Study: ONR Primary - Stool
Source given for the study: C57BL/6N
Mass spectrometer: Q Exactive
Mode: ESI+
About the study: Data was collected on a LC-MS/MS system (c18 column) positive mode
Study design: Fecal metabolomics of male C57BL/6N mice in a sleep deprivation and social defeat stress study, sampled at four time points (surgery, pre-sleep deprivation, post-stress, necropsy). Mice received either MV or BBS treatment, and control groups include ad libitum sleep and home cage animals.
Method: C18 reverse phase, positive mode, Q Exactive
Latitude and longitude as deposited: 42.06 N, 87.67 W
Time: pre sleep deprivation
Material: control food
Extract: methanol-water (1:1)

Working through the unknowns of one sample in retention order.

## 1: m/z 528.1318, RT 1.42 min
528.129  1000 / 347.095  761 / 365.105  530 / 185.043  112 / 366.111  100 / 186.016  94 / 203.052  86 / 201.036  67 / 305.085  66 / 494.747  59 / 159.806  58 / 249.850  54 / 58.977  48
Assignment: Ranked ion formulas (unconfirmed): C26H26NO9S+ (score 0.26, explains 71%).

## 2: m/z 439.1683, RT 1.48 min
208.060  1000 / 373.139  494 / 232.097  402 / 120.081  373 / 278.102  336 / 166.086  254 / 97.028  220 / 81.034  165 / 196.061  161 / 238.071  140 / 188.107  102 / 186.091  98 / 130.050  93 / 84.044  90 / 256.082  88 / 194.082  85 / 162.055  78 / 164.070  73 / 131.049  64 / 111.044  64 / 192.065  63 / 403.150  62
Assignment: Small ions: 130.050 C5H8NO3+, 120.081 C8H10N+, 111.044 C6H7O2+, 97.028 C5H5O2+, 84.044 C4H6NO+, 81.034 C5H5O+. Possible markers: 120.081 (phenylalanine immonium).

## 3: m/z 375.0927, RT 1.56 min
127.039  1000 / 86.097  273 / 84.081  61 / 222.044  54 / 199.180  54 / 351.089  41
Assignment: Small ions: 127.039 C6H7O3+, 86.097 C5H12N+, 84.081 C5H10N+. Possible markers: 86.097 (leucine or isoleucine immonium). Ranked ion formulas (unconfirmed): C16H15N4O7+ (score 0.34, explains 57%).

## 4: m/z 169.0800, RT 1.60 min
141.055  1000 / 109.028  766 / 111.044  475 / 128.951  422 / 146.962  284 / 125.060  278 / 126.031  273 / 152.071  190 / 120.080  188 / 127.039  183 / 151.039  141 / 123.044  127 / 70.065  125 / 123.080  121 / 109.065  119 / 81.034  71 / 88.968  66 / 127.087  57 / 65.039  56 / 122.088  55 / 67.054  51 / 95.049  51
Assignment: Small ions: 120.080 C8H10N+, 70.065 C4H8N+, 67.054 C5H7+, 65.039 C5H5+. Possible markers: 120.080 (phenylalanine immonium).

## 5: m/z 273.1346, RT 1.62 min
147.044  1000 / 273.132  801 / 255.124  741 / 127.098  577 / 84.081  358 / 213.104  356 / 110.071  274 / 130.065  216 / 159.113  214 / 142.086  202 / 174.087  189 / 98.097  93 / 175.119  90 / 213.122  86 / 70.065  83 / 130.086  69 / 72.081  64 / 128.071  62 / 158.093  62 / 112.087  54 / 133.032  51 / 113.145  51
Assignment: Neutral losses: H2O to 255.124. Ranked ion formulas (unconfirmed): C14H17N4O2+ (score 0.66, explains 82%). Top candidate: [M+H]+ of C14H16N4O2. Under C14H17N4O2+: fragments: 255.124 C14H15N4O+, 158.093 C6H12N3O2+, 147.044 C9H7O2+, 142.086 C7H12NO2+, 130.086 C6H12NO2+, 130.065 C9H8N+, 128.071 C6H10NO2+, 127.098 C5H11N4+, 112.087 C5H10N3+, 110.071 C5H8N3+, 98.097 C6H12N+, 84.081 C5H10N+, 72.081 C4H10N+, 70.065 C4H8N+.

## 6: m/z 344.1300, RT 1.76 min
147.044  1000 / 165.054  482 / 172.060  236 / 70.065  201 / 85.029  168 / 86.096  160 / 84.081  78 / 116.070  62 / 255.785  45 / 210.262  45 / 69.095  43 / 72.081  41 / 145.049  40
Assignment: Small ions: 116.070 C5H10NO2+, 86.096 C5H12N+, 85.029 C4H5O2+, 84.081 C5H10N+, 70.065 C4H8N+. Possible markers: 86.096 (leucine or isoleucine immonium), 70.065 (proline immonium). Ranked ion formulas (unconfirmed): C13H23NNaO8+ (score 0.25, explains 87%); C19H19FNO4+ (score 0.12, explains 87%).

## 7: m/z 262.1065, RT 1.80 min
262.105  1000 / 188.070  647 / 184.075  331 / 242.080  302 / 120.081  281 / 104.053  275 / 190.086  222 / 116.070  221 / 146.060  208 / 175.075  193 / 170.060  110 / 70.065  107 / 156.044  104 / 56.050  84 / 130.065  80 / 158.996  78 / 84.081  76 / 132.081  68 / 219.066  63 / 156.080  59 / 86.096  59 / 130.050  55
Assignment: Neutral losses: C5H8O4 to 130.065. Ranked ion formulas (unconfirmed): C14H16NO4+ (score 0.78, explains 90%). Under C14H16NO4+: main product ions: 219.066 C12H11O4+, 190.086 C11H12NO2+, 188.070 C11H10NO2+, 184.075 C12H10NO+, 175.075 C11H11O2+, 170.060 C11H8NO+, 156.080 C11H10N+, 156.044 C10H6NO+, 146.060 C9H8NO+, 132.081 C9H10N+, 130.065 C9H8N+, 130.050 C5H8NO3+, 120.081 C8H10N+, 116.070 C5H10NO2+, 84.081 C5H10N+, 70.065 C4H8N+, 56.050 C3H6N+.

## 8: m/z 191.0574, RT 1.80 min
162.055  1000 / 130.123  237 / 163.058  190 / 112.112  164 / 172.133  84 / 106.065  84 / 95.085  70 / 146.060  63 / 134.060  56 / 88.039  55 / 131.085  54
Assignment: Small ions: 88.039 C3H6NO2+.

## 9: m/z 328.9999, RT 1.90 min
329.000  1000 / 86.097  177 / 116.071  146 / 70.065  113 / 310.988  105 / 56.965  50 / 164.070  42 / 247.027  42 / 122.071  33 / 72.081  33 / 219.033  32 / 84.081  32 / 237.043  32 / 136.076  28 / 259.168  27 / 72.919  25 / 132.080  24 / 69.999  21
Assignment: Small ions: 122.071 C6H8N3+, 116.071 C5H10NO2+, 86.097 C5H12N+, 84.081 C5H10N+, 72.081 C4H10N+, 70.065 C4H8N+. Possible markers: 86.097 (leucine or isoleucine immonium), 84.081 (lysine or pipecolate immonium), 70.065 (proline immonium). Ranked ion formulas (unconfirmed): C13H12Cl2N2O2P+ (score 0.13, explains 68%).

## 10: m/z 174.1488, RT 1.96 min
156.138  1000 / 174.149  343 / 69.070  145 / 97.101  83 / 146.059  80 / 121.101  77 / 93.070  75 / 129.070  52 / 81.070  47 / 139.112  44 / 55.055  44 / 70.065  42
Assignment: [M+H]+ of C9H19NO2; best candidate, uncertain: 9-aminononanoic acid, NCCCCCCCCC(=O)O.
Candidates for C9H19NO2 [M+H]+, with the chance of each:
0.66 9-aminononanoic acid, NCCCCCCCCC(=O)O
0.34 something else
Assigned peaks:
55.055: C4H7+
69.070: C5H9+
70.065: C4H8N+
81.070: C6H9+ (loss of C3H11NO2)
93.070: C7H9+ (loss of C2H11NO2)
97.101: C7H13+ (loss of C2H7NO2)
121.101: C9H13+ (loss of 2 H2O + NH3)
139.112: C9H15O+ (loss of H2O + NH3)
156.138: C9H18NO+ (loss of H2O)
174.149: precursor

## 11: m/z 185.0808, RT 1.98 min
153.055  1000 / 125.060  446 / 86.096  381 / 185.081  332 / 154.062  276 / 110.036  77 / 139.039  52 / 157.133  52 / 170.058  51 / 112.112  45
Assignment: Neutral losses: CH4O to 153.055, C2H4O2 to 125.060. Small ions: 153.055 C8H9O3+, 139.039 C7H7O3+, 125.060 C7H9O2+.

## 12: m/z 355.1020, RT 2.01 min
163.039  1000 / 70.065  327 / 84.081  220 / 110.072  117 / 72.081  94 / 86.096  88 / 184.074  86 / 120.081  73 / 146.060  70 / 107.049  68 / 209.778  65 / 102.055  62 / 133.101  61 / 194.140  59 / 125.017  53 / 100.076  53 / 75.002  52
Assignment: Small ions: 133.101 C10H13+, 120.081 C8H10N+, 107.049 C7H7O+, 102.055 C4H8NO2+, 100.076 C5H10NO+, 86.096 C5H12N+, 84.081 C5H10N+, 72.081 C4H10N+, 70.065 C4H8N+. Possible markers: 84.081 (lysine or pipecolate immonium), 70.065 (proline immonium).

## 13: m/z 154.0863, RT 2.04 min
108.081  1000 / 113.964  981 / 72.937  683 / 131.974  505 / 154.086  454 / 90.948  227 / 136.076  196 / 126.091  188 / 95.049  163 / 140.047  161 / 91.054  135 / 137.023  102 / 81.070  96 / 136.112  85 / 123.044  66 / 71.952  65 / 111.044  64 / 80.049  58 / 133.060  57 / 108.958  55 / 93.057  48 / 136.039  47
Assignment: Composition C8H12NO2+; not identified further. This scan alone may not settle the call. Some main peaks are unassigned, so the spectrum may be mixed.

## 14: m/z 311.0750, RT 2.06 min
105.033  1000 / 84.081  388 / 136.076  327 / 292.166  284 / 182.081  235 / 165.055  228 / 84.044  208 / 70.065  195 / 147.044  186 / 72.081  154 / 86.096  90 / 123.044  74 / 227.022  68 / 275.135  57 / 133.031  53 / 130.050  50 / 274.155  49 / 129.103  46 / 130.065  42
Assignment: Small ions: 136.076 C8H10NO+, 86.096 C5H12N+, 84.081 C5H10N+, 84.044 C4H6NO+, 72.081 C4H10N+, 70.065 C4H8N+. Possible markers: 136.076 (tyrosine immonium), 84.081 (lysine or pipecolate immonium), 84.044 (glutamate or glutamine fragment).

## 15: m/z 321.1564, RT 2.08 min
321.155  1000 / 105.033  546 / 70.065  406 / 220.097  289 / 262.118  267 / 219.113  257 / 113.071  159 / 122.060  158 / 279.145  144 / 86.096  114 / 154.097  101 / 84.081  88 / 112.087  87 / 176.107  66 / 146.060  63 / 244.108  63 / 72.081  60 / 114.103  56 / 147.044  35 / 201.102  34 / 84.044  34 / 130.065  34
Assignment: Neutral losses: C2H2O to 279.145. Small ions: 154.097 C7H12N3O+, 130.065 C9H8N+, 122.060 C7H8NO+, 114.103 C5H12N3+, 113.071 C5H9N2O+, 112.087 C5H10N3+, 86.096 C5H12N+, 84.081 C5H10N+, 84.044 C4H6NO+, 72.081 C4H10N+, 70.065 C4H8N+. Possible markers: 86.096 (leucine or isoleucine immonium), 84.081 (lysine or pipecolate immonium), 70.065 (proline immonium).

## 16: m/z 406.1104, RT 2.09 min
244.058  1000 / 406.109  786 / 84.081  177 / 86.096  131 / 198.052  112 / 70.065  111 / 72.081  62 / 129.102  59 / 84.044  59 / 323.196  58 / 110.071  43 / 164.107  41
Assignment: C17H21NNaO9+; most likely C17H21NO9 as [M+Na]+. No structure assigned. This scan alone may not settle the call.
Assigned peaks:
70.065: C4H8N+
72.081: C4H10N+
84.044: C4H6NO+
84.081: C5H10N+
86.096: C5H12N+
164.107: C10H14NO+
198.052: C10H9NNaO2+
244.058: C11H11NNaO4+
406.109: precursor

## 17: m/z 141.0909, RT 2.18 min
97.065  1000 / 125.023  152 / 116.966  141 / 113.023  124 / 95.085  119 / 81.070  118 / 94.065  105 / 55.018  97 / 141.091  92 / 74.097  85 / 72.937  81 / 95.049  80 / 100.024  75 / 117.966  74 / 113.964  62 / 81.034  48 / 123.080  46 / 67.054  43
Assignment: Composition C8H13O2+; not identified further. This scan alone may not settle the call.
Assigned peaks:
55.018: C3H3O+ (loss of C5H10O)
67.054: C5H7+ (loss of C3H6O2)
81.034: C5H5O+ (loss of C3H8O)
81.070: C6H9+ (loss of C2H4O2)
95.049: C6H7O+ (loss of C2H6O)
95.085: C7H11+ (loss of CH2O2)
97.065: C6H9O+ (loss of C2H4O)
123.080: C8H11O+ (loss of H2O)
141.091: precursor

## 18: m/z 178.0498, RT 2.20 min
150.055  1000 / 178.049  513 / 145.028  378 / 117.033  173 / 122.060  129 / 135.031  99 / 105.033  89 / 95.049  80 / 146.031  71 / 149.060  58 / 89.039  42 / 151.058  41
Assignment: C9H8NO3+; most likely C9H7NO3 as [M+H]+. No structure assigned.
Candidates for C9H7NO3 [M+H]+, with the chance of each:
0.18 5-Methoxyisatin, COc1ccc2c(c1)C(=O)C(=O)N2
0.82 something else
Assigned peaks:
89.039: C7H5+ (loss of C2H3NO3)
95.049: C6H7O+ (loss of C3HNO2)
105.033: C7H5O+ (loss of C2H3NO2)
117.033: C8H5O+ (loss of CH3NO2)
122.060: C7H8NO+ (loss of C2O2)
150.055: C8H8NO2+ (loss of CO)
178.049: precursor

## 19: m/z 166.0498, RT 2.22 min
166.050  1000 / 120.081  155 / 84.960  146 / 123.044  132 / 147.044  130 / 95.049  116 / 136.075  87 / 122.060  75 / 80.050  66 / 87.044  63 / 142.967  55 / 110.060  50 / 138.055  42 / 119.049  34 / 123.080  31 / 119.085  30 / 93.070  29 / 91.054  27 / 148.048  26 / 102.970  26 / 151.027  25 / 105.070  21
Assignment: Best ion formula, uncertain: C8H8NO3+. May be an in-source fragment.

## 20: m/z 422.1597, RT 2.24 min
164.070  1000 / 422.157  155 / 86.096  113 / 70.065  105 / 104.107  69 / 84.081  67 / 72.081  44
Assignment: Best ion formula, uncertain: C24H24NO6+. This ion alone may not settle the call.
Assigned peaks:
70.065: C4H8N+
72.081: C4H10N+
84.081: C5H10N+
86.096: C5H12N+
104.107: C5H14NO+
164.070: C9H10NO2+
422.157: precursor

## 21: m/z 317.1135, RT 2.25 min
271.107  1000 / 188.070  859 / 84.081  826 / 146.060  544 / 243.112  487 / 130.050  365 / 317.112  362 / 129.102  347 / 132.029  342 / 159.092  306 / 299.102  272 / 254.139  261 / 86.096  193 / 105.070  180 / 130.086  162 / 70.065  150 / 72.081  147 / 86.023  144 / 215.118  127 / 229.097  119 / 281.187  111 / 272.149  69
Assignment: Neutral losses: C2H2O3 to 243.112, C5H7NO3 to 188.070. Ranked ion formulas (unconfirmed): C16H17N2O5+ (score 0.87, explains 92%). Top candidate: [M+H]+ of C16H16N2O5. Under C16H17N2O5+: fragment formulas: 299.102 C16H15N2O4+, 271.107 C15H15N2O3+, 243.112 C14H15N2O2+, 229.097 C13H13N2O2+, 215.118 C13H15N2O+, 188.070 C11H10NO2+, 159.092 C10H11N2+, 146.060 C9H8NO+, 132.029 C4H6NO4+, 130.086 C6H12NO2+, 130.050 C5H8NO3+, 105.070 C8H9+, 86.023 C3H4NO2+, 84.081 C5H10N+, 72.081 C4H10N+, 70.065 C4H8N+.

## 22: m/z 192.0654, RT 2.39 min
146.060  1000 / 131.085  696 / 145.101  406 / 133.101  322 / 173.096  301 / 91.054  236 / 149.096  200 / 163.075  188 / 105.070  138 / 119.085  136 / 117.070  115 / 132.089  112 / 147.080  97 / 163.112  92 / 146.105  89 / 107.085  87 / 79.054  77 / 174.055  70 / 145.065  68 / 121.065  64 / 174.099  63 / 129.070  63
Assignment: Composition C10H10NO3+; not identified further. This scan alone may not settle the call.
